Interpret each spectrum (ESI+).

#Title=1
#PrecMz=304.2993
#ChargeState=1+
304.2993:999 = C21H38N+ (precursor)
80.0497:207 = C5H6N+
113.0596:35
180.1017:24
64.9779:10
57.0704:8 = C4H9+
Interpretation: [M]+ of C21H38N; probably Cetylpyridinium, CCCCCCCCCCCCCCCC[n+]1ccccc1 or a near isomer. Class: Pyridines and derivatives. Confidence 0.74. tR 7.3 min.
Ranked candidates for C21H38N [M]+: 74% Cetylpyridinium, CCCCCCCCCCCCCCCC[n+]1ccccc1; 26% other

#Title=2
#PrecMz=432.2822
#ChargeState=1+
89.0598:999 = C4H9O2+
133.0860:692 = C6H13O3+
119.0857:370 = C9H11+
177.1122:193 = C8H17O4+
415.2547:181 = C18H39O10+
135.0802:172 = C9H11O+
Interpretation: Tentatively Nonaethylene glycol, OCCOCCOCCOCCOCCOCCOCCOCCOCCO (C18H38O10, [M+NH4]+). Class: Organooxygen compounds. Confidence 0.65. tR 7.3 min.
Ranked candidates for C18H38O10 [M+NH4]+: 65% Nonaethylene glycol, OCCOCCOCCOCCOCCOCCOCCOCCOCCO; 35% other

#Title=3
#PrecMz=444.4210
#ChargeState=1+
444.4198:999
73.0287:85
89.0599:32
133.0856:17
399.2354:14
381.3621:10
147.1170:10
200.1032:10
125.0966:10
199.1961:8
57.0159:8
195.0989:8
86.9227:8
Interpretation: Low-mass fragments fit 147.1170 C11H15+, 125.0966 C8H13O+, 89.0599 C4H9O2+, 73.0287 C3H5O2+. Formula: undetermined. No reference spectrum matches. tR 7.3 min.

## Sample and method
Source: Homo sapiens
Instrument: Q Exactive
Method: C18 positive ESI, Q Exactive
Material: feces
Extract: ethanol-water (9:1)
Clinical group: healthy
Dataset: Amerindians UrbanizationGradient
Tags: feces, urine, skin, urban
